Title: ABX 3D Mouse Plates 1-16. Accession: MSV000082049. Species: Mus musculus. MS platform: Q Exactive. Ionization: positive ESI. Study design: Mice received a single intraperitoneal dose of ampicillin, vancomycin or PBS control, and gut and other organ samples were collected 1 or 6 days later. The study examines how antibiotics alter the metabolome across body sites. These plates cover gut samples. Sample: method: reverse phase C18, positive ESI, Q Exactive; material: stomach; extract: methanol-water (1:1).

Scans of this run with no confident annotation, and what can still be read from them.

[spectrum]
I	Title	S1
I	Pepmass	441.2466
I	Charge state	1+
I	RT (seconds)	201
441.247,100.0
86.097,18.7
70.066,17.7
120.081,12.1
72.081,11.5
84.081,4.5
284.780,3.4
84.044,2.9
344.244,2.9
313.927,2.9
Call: Tentatively the lipid PC 11:0 (C19H38NO8P, [M+H]+). What was isolated is the M+1 isotope of that ion.

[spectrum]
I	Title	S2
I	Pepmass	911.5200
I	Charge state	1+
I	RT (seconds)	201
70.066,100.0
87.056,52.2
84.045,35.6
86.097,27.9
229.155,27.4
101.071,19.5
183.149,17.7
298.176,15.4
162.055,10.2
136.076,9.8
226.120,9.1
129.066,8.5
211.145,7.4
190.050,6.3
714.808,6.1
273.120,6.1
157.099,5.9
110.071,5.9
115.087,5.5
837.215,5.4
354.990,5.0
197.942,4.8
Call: By mass alone: 136.076 C8H10NO+, 129.066 C5H9N2O2+, 115.087 C5H11N2O+, 110.071 C5H8N3+, 101.071 C4H9N2O+, 87.056 C3H7N2O+, 86.097 C5H12N+, 84.045 C4H6NO+, 70.066 C4H8N+. No formula scored well. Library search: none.

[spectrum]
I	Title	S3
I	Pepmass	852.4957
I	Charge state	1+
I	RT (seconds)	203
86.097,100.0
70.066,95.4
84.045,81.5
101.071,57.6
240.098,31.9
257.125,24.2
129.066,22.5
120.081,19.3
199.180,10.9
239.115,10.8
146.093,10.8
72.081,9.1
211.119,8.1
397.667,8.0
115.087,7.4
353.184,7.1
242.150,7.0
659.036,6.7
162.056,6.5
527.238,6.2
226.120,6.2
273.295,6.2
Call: By mass alone: 129.066 C5H9N2O2+, 120.081 C8H10N+, 115.087 C5H11N2O+, 101.071 C4H9N2O+, 86.097 C5H12N+, 84.045 C4H6NO+, 72.081 C4H10N+, 70.066 C4H8N+. No formula scored well. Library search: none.

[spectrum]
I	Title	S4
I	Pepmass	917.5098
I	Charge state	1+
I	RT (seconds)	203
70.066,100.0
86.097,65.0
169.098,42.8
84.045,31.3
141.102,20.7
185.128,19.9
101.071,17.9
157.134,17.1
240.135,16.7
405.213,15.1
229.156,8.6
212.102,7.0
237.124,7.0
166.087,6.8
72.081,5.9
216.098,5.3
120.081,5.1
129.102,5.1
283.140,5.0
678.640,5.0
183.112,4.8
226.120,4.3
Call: By mass alone: 169.098 C8H13N2O2+, 157.134 C8H17N2O+, 129.102 C6H13N2O+, 120.081 C8H10N+, 101.071 C4H9N2O+, 86.097 C5H12N+, 84.045 C4H6NO+, 72.081 C4H10N+, 70.066 C4H8N+. No formula scored well. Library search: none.

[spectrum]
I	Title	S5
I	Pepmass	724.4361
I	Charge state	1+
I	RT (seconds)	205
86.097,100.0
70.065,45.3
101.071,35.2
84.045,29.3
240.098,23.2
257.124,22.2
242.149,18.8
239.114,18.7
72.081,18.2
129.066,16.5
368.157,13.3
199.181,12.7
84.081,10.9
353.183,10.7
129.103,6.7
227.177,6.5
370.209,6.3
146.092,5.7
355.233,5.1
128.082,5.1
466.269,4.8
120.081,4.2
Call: By mass alone: 146.092 C5H12N3O2+, 129.103 C6H13N2O+, 129.066 C5H9N2O2+, 128.082 C5H10N3O+, 101.071 C4H9N2O+, 86.097 C5H12N+, 84.081 C5H10N+, 84.045 C4H6NO+, 72.081 C4H10N+, 70.065 C4H8N+. No formula scored well. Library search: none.

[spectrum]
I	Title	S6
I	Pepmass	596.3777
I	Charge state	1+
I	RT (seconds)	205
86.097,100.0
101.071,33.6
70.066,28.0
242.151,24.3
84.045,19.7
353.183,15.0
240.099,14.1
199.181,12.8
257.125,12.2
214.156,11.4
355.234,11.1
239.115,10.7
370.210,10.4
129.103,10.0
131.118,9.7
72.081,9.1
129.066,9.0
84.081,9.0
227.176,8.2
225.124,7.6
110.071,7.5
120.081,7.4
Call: By mass alone: 131.118 C6H15N2O+, 129.103 C6H13N2O+, 129.066 C5H9N2O2+, 120.081 C8H10N+, 110.071 C5H8N3+, 101.071 C4H9N2O+, 86.097 C5H12N+, 84.081 C5H10N+, 84.045 C4H6NO+, 72.081 C4H10N+, 70.066 C4H8N+. No formula scored well. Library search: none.

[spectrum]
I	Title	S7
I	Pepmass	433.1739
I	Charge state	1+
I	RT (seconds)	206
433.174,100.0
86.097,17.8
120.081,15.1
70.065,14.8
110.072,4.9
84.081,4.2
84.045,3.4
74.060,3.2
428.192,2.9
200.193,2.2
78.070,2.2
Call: Ion formula probably C23H26N2NaO5+.
Peak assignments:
433.174 = C23H26N2NaO5+ precursor
120.081 = C8H10N+
86.097 = C5H12N+
84.081 = C5H10N+
84.045 = C4H6NO+
74.060 = C3H8NO+
70.065 = C4H8N+

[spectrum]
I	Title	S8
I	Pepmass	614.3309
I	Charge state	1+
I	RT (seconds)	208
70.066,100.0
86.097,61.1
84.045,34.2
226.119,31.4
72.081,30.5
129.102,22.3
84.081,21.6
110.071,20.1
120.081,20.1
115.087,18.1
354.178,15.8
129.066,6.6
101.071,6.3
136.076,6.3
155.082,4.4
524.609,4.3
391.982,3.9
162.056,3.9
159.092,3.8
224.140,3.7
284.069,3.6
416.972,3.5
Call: By mass alone: 136.076 C8H10NO+, 129.102 C6H13N2O+, 129.066 C5H9N2O2+, 120.081 C8H10N+, 115.087 C5H11N2O+, 110.071 C5H8N3+, 101.071 C4H9N2O+, 86.097 C5H12N+, 84.081 C5H10N+, 84.045 C4H6NO+, 72.081 C4H10N+, 70.066 C4H8N+. No formula scored well. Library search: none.

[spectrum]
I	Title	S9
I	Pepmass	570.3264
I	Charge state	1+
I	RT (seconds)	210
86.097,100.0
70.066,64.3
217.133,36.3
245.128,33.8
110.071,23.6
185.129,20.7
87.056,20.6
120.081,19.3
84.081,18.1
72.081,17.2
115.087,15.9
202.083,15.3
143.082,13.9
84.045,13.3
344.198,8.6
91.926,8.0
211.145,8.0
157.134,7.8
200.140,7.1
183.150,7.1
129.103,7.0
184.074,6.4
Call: By mass alone: 157.134 C8H17N2O+, 143.082 C6H11N2O2+, 129.103 C6H13N2O+, 120.081 C8H10N+, 115.087 C5H11N2O+, 110.071 C5H8N3+, 87.056 C3H7N2O+, 86.097 C5H12N+, 84.081 C5H10N+, 84.045 C4H6NO+, 72.081 C4H10N+, 70.066 C4H8N+. No formula scored well. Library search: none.

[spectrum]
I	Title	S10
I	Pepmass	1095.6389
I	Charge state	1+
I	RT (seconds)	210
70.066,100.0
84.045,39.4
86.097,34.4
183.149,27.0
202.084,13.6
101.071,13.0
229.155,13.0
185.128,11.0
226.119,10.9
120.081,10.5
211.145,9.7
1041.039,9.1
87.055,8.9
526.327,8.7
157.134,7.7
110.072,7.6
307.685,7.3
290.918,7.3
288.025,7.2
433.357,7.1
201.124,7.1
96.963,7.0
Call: By mass alone: 120.081 C8H10N+, 110.072 C5H8N3+, 101.071 C4H9N2O+, 87.055 C3H7N2O+, 86.097 C5H12N+, 84.045 C4H6NO+, 70.066 C4H8N+. No formula scored well. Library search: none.

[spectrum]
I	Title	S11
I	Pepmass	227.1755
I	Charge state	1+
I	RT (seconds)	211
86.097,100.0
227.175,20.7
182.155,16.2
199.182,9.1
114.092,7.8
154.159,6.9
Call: [M+H]+ of C12H22N2O2; a weak lead is Cyclo(L-leucyl-leucyl), CC(C)CC1NC(=O)C(CC(C)C)NC1=O or something close to it. Likely class: Carboxylic acids and derivatives.
Possible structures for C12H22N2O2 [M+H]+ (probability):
Cyclo(L-leucyl-leucyl), CC(C)CC1NC(=O)C(CC(C)C)NC1=O (0.50)
Cyclo-(Leu-Ile), CCC(C)C1N=C(O)C(CC(C)C)N=C1O (0.04)
none of these (0.46)
Peak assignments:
227.175 = C12H23N2O2+ precursor
199.182 = C11H23N2O+
182.155 = C11H20NO+
154.159 = C10H20N+
114.092 = C6H12NO+
86.097 = C5H12N+

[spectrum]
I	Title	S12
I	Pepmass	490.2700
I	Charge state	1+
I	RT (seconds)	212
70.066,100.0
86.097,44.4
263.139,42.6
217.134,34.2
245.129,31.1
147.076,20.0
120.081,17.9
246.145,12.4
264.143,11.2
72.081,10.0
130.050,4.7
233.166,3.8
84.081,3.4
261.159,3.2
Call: By mass alone: 147.076 C5H11N2O3+, 120.081 C8H10N+, 86.097 C5H12N+, 72.081 C4H10N+, 70.066 C4H8N+. Formula candidates: C29H36N3O4+ 0.43; C21H40N5O6S+ 0.10. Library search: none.

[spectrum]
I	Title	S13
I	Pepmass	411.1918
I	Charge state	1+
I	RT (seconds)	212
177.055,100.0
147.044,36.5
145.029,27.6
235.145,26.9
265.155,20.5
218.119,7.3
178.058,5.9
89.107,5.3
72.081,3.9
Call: [M+H]+ of C23H26N2O5, probably COc1cc(C=CC(=O)NCCCCNC(=O)C=Cc2ccc(O)cc2)ccc1O. Likely class: Cinnamic acids and derivatives.
Possible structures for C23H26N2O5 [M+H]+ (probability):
COc1cc(C=CC(=O)NCCCCNC(=O)C=Cc2ccc(O)cc2)ccc1O (0.73)
Coumaroyl feruloylputrescine, COc1cc(C=CC(=O)N(CCCCN)C(=O)C=Cc2ccc(O)cc2)ccc1O (0.04)
none of these (0.23)
Peak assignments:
265.155 = C14H21N2O3+
235.145 = C13H19N2O2+
218.119 = C13H16NO2+
177.055 = C10H9O3+ feruloyl acylium
147.044 = C9H7O2+ coumaroyl acylium
145.029 = C9H5O2+
89.107 = C4H13N2+

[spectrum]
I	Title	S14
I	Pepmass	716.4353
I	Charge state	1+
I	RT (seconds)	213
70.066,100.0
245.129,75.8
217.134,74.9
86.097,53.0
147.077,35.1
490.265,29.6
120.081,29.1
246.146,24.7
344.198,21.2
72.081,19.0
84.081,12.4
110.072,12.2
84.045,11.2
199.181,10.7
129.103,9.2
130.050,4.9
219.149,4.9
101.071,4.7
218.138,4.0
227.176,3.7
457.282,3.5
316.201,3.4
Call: Likely formula C36H57N7O8 ([M+H]+, ion C36H58N7O8+). Likely class: Polypeptides.
Peak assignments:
344.198 = C19H26N3O3+
245.129 = C14H17N2O2+
219.149 = C13H19N2O+
217.134 = C13H17N2O+
199.181 = C11H23N2O+
147.077 = C5H11N2O3+
130.050 = C5H8NO3+
129.103 = C6H13N2O+
120.081 = C8H10N+
110.072 = C5H8N3+
101.071 = C4H9N2O+
86.097 = C5H12N+
84.081 = C5H10N+
84.045 = C4H6NO+
72.081 = C4H10N+
70.066 = C4H8N+

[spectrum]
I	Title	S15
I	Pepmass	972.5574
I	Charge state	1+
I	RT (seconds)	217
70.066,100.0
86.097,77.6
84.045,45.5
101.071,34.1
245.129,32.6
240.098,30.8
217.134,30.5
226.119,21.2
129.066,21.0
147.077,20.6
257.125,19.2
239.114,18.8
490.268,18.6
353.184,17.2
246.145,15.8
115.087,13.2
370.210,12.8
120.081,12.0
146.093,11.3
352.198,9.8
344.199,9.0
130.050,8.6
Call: Ion formula probably C46H74N11O12+. A better scan would help confirm this.
Peak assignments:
245.129 = C14H17N2O2+
240.098 = C10H14N3O4+
226.119 = C10H16N3O3+
217.134 = C13H17N2O+
147.077 = C5H11N2O3+
146.093 = C5H12N3O2+
130.050 = C5H8NO3+
129.066 = C5H9N2O2+
120.081 = C8H10N+
115.087 = C5H11N2O+
101.071 = C4H9N2O+
86.097 = C5H12N+
84.045 = C4H6NO+
70.066 = C4H8N+

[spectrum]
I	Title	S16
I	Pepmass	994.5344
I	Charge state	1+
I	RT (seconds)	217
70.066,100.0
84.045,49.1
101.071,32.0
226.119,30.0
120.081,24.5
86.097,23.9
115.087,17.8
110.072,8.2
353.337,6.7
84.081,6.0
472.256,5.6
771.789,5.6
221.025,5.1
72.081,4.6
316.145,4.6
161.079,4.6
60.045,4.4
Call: Likely formula C46H73N11O12 ([M+Na]+, ion C46H73N11NaO12+). Another ion of the same compound would help confirm this.
Peak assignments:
353.337 = C17H42N6Na+
226.119 = C10H16N3O3+
120.081 = C8H10N+
115.087 = C5H11N2O+
110.072 = C5H8N3+
101.071 = C4H9N2O+
86.097 = C5H12N+
84.081 = C5H10N+
84.045 = C4H6NO+
72.081 = C4H10N+
70.066 = C4H8N+
60.045 = C2H6NO+

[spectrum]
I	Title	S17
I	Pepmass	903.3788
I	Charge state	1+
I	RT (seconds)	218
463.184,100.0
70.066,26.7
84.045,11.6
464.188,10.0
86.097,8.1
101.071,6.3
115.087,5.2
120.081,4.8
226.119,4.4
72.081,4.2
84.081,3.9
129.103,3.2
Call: [2M+Na]+ of C24H28N2O6; best candidate, uncertain: Diferuloyl putrescine, COc1cc(C=CC(=O)NCCCCNC(=O)C=Cc2ccc(O)c(OC)c2)ccc1O. Another ion of the same compound would help confirm this.
Peak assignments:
226.119 = C10H16N3O3+
120.081 = C8H10N+
115.087 = C5H11N2O+
101.071 = C4H9N2O+
86.097 = C5H12N+
84.045 = C4H6NO+
72.081 = C4H10N+
70.066 = C4H8N+

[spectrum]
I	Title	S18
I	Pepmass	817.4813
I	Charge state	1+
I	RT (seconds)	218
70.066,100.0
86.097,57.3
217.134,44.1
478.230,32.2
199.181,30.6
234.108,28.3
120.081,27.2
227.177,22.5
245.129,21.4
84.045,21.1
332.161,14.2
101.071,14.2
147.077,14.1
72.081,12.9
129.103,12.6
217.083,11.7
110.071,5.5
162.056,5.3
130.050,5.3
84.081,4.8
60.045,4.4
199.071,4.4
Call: Ion formula probably C40H65N8O10+.
Peak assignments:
478.230 = C22H32N5O7+
245.129 = C14H17N2O2+
234.108 = C8H16N3O5+
227.177 = C12H23N2O2+
217.134 = C13H17N2O+
199.181 = C11H23N2O+
199.071 = C8H11N2O4+
162.056 = C9H8NO2+
147.077 = C5H11N2O3+
130.050 = C5H8NO3+
129.103 = C6H13N2O+
120.081 = C8H10N+
110.071 = C5H8N3+
101.071 = C4H9N2O+
86.097 = C5H12N+
84.081 = C5H10N+
84.045 = C4H6NO+
72.081 = C4H10N+
70.066 = C4H8N+
60.045 = C2H6NO+

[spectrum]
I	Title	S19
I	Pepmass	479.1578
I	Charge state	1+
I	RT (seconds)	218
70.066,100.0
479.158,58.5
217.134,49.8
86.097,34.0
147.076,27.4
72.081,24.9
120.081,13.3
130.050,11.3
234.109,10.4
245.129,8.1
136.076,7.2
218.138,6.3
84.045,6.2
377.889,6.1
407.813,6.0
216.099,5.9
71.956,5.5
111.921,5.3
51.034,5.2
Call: [M+K]+ of C24H28N2O6, probably Diferuloyl putrescine, COc1cc(C=CC(=O)NCCCCNC(=O)C=Cc2ccc(O)c(OC)c2)ccc1O. Another ion of the same compound would help confirm this.
Peak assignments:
479.158 = C24H28KN2O6+ precursor
245.129 = C14H17N2O2+
217.134 = C13H17N2O+
216.099 = C8H19KNO3+
147.076 = C5H11N2O3+
136.076 = C8H10NO+
130.050 = C5H8NO3+
120.081 = C8H10N+
86.097 = C5H12N+
84.045 = C4H6NO+
72.081 = C4H10N+
70.066 = C4H8N+

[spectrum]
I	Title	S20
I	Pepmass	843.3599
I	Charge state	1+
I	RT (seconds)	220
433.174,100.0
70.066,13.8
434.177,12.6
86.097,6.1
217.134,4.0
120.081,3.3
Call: Ion formula probably C46H52N4NaO10+.
Peak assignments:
217.134 = C13H17N2O+
86.097 = C5H12N+
70.066 = C4H8N+

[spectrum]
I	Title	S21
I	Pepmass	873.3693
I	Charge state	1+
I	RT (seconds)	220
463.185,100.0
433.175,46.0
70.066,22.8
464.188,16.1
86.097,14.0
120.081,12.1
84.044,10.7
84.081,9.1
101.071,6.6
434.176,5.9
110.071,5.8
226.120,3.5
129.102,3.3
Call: By mass alone: 120.081 C8H10N+, 110.071 C5H8N3+, 101.071 C4H9N2O+, 86.097 C5H12N+, 84.081 C5H10N+, 84.044 C4H6NO+, 70.066 C4H8N+. No formula scored well. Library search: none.

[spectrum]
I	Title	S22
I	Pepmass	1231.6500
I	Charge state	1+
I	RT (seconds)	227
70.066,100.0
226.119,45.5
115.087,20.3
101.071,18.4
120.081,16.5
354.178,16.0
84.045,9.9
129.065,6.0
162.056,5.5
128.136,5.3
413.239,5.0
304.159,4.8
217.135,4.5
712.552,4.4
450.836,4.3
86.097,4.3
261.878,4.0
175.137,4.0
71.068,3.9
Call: By mass alone: 129.065 C5H9N2O2+, 120.081 C8H10N+, 115.087 C5H11N2O+, 101.071 C4H9N2O+, 84.045 C4H6NO+, 70.066 C4H8N+. No formula scored well. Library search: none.
